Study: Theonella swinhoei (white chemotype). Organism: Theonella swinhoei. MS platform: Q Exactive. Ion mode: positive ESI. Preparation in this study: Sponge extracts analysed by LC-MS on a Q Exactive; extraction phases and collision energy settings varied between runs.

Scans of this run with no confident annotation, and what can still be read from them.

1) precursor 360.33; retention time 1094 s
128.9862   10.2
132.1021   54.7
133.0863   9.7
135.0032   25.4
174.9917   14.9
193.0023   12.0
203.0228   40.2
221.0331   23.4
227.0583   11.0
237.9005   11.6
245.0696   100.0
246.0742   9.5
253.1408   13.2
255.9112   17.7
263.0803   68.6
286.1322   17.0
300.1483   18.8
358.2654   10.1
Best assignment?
By mass alone: 133.0863 C6H13O3+, 132.1021 C6H14NO2+.

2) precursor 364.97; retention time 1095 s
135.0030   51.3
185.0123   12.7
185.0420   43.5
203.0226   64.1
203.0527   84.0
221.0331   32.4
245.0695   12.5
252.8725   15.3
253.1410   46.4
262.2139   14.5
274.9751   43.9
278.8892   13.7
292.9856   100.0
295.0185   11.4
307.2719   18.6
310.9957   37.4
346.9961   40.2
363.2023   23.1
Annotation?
Unknown.

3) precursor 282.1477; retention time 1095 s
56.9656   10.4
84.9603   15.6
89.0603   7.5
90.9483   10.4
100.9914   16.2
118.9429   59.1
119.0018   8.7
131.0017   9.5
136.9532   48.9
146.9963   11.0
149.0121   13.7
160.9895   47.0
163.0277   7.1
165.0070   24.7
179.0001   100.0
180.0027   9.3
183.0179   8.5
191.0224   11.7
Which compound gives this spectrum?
Likely metal adduct ion.

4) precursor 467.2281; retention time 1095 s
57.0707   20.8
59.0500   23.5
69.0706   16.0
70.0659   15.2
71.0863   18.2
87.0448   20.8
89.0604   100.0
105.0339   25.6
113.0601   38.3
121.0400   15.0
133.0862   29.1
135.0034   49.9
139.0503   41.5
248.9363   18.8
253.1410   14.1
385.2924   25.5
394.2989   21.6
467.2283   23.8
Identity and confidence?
By mass alone: 139.0503 C6H7N2O2+, 133.0862 C6H13O3+, 113.0601 C6H9O2+, 89.0604 C4H9O2+, 87.0448 C4H7O2+, 71.0863 C5H11+, 70.0659 C4H8N+, 69.0706 C5H9+.

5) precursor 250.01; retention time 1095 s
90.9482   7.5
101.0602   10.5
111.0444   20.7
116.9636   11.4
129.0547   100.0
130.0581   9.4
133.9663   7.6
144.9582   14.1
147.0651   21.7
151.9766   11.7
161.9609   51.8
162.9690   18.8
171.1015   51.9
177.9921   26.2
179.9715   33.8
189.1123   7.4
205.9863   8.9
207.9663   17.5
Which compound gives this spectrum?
By mass alone: 129.0547 C6H9O3+, 111.0444 C6H7O2+, 101.0602 C5H9O2+.

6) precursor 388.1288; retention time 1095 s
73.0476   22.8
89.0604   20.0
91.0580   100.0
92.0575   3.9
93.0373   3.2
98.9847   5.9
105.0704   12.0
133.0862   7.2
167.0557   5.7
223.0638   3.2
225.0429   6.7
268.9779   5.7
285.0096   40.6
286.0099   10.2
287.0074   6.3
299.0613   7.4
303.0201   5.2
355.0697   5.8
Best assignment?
Likely siloxane background ion.

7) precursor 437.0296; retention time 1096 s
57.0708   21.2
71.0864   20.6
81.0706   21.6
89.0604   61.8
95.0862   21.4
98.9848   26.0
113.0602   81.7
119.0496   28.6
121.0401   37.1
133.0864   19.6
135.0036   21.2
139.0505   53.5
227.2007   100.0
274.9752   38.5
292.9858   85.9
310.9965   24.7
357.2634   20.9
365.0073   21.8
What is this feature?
By mass alone: 139.0505 C6H7N2O2+, 133.0864 C6H13O3+, 113.0602 C6H9O2+, 95.0862 C7H11+, 89.0604 C4H9O2+, 81.0706 C6H9+, 71.0864 C5H11+.

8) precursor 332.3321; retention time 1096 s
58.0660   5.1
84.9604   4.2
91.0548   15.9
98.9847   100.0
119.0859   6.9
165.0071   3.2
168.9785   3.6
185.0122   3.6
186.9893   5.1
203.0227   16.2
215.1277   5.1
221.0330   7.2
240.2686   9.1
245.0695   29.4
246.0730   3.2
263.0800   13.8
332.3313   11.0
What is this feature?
By mass alone: 119.0859 C9H11+, 91.0548 C7H7+.

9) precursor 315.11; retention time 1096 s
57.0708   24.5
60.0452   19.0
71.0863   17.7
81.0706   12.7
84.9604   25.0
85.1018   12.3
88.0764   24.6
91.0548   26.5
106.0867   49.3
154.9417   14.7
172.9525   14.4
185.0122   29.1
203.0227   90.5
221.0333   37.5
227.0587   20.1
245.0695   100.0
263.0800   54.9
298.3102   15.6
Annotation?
Likely metal adduct ion.

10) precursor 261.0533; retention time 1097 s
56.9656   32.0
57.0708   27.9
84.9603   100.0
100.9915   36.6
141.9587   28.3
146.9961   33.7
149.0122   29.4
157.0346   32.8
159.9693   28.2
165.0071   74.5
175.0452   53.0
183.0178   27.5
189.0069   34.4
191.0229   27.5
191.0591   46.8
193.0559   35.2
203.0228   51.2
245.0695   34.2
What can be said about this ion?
Reads as calcium adduct ion (CaC5H18N2O5Cl+).

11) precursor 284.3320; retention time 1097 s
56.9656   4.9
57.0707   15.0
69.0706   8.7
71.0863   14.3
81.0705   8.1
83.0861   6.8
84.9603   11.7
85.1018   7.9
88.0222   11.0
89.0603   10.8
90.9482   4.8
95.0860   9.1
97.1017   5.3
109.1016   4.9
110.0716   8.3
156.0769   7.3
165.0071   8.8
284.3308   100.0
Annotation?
By mass alone: 85.1018 C6H13+, 83.0861 C6H11+, 81.0705 C6H9+, 71.0863 C5H11+, 69.0706 C5H9+, 57.0707 C4H9+.

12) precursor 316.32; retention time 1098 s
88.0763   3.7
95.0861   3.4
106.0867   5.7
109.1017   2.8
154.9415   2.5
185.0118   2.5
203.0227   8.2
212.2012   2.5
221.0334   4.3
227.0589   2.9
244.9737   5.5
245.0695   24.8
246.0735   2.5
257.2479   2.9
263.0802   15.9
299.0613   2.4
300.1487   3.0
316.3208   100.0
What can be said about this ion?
By mass alone: 109.1017 C8H13+, 106.0867 C4H12NO2+, 95.0861 C7H11+, 88.0763 C4H10NO+.

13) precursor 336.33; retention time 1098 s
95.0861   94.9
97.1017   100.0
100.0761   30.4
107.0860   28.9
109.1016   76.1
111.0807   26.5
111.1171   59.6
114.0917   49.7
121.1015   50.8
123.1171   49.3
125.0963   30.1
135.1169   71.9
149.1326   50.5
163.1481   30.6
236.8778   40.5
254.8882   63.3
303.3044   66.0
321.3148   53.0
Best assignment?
By mass alone: 135.1169 C10H15+, 125.0963 C8H13O+, 123.1171 C9H15+, 121.1015 C9H13+, 114.0917 C6H12NO+, 111.1171 C8H15+, 111.0807 C7H11O+, 109.1016 C8H13+, 107.0860 C8H11+, 100.0761 C5H10NO+, 97.1017 C7H13+, 95.0861 C7H11+.

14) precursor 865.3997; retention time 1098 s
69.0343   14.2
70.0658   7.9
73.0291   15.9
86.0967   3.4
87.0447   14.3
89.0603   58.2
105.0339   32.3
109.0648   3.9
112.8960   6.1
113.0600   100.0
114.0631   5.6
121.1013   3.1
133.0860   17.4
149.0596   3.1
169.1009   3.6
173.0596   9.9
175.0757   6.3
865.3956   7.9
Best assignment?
By mass alone: 113.0600 C6H9O2+, 89.0603 C4H9O2+, 87.0447 C4H7O2+, 73.0291 C3H5O2+, 70.0658 C4H8N+, 69.0343 C4H5O+.

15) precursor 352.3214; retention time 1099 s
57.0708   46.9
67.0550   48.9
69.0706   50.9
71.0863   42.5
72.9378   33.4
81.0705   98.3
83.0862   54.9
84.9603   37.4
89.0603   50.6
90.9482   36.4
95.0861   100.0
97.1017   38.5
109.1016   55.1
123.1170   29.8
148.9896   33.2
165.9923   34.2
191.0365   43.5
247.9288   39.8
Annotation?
By mass alone: 123.1170 C9H15+, 109.1016 C8H13+, 97.1017 C7H13+, 95.0861 C7H11+, 89.0603 C4H9O2+, 83.0862 C6H11+, 81.0705 C6H9+, 71.0863 C5H11+, 69.0706 C5H9+, 67.0550 C5H7+.

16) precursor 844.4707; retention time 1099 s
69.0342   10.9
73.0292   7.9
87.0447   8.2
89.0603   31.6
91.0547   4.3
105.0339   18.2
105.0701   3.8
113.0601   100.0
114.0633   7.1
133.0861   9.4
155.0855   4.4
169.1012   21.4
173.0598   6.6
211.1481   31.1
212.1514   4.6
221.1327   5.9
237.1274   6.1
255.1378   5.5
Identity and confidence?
By mass alone: 133.0861 C6H13O3+, 113.0601 C6H9O2+, 89.0603 C4H9O2+, 87.0447 C4H7O2+, 73.0292 C3H5O2+, 69.0342 C4H5O+.

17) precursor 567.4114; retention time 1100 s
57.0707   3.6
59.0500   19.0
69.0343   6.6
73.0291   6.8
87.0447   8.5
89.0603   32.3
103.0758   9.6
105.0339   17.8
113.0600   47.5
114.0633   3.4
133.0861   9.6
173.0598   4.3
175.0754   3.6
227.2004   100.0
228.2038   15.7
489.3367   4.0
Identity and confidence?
By mass alone: 133.0861 C6H13O3+, 113.0600 C6H9O2+, 103.0758 C5H11O2+, 89.0603 C4H9O2+, 87.0447 C4H7O2+, 73.0291 C3H5O2+, 69.0343 C4H5O+, 59.0500 C3H7O+.

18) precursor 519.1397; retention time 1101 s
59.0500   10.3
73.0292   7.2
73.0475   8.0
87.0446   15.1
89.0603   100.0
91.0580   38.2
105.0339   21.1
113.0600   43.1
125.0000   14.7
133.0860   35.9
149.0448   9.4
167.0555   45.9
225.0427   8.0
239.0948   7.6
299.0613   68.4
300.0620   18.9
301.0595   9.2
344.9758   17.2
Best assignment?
Likely metal adduct ion.

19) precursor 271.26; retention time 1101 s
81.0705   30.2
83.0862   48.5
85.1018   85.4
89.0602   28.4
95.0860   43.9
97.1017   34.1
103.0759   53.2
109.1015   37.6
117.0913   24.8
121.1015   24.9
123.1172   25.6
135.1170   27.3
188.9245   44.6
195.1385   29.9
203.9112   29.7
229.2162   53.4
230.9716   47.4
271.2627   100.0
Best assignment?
No confident match or formula.

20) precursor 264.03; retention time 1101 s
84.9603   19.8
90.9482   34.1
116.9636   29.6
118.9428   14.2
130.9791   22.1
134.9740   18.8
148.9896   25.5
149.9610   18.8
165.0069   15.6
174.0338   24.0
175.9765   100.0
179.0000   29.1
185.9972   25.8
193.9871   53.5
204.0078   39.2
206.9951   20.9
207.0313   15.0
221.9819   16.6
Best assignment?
Reads as iron adduct ion (FeC9H15NO3Na+).

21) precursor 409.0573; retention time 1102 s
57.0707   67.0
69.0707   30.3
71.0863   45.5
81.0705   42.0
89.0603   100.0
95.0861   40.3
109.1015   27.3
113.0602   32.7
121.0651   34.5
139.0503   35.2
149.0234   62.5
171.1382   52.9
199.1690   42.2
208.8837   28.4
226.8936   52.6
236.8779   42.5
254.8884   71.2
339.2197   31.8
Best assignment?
By mass alone: 139.0503 C6H7N2O2+, 121.0651 C8H9O+, 113.0602 C6H9O2+, 109.1015 C8H13+, 95.0861 C7H11+, 89.0603 C4H9O2+, 81.0705 C6H9+, 71.0863 C5H11+, 69.0707 C5H9+, 57.0707 C4H9+.

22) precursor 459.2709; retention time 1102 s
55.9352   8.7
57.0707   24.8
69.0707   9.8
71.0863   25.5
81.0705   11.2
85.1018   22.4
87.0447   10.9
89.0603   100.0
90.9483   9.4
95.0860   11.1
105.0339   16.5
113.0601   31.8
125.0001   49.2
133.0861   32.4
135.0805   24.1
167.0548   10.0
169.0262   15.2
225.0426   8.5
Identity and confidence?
By mass alone: 133.0861 C6H13O3+, 113.0601 C6H9O2+, 95.0860 C7H11+, 89.0603 C4H9O2+, 87.0447 C4H7O2+, 85.1018 C6H13+, 81.0705 C6H9+, 71.0863 C5H11+, 69.0707 C5H9+, 57.0707 C4H9+.

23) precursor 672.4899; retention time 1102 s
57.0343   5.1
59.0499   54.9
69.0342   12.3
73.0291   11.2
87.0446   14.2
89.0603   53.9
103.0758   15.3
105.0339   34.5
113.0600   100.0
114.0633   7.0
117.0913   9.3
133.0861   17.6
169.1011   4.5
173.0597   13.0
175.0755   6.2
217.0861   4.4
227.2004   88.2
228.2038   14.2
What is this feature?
By mass alone: 117.0913 C6H13O2+, 113.0600 C6H9O2+, 103.0758 C5H11O2+, 89.0603 C4H9O2+, 87.0446 C4H7O2+, 73.0291 C3H5O2+, 69.0342 C4H5O+, 59.0499 C3H7O+, 57.0343 C3H5O+.

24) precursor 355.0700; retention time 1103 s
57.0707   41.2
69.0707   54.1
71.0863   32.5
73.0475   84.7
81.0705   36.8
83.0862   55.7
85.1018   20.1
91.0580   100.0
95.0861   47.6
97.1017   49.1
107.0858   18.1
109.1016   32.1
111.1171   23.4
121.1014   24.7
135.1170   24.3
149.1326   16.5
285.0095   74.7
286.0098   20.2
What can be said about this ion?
By mass alone: 149.1326 C11H17+, 135.1170 C10H15+, 121.1014 C9H13+, 111.1171 C8H15+, 109.1016 C8H13+, 107.0858 C8H11+, 97.1017 C7H13+, 95.0861 C7H11+, 85.1018 C6H13+, 83.0862 C6H11+, 81.0705 C6H9+, 71.0863 C5H11+, 69.0707 C5H9+.

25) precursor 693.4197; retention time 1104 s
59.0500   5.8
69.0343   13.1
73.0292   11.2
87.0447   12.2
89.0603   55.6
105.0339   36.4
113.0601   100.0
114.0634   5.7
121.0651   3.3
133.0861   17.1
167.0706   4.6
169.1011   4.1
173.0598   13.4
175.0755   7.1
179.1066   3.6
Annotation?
By mass alone: 133.0861 C6H13O3+, 113.0601 C6H9O2+, 89.0603 C4H9O2+, 87.0447 C4H7O2+, 73.0292 C3H5O2+, 69.0343 C4H5O+, 59.0500 C3H7O+.
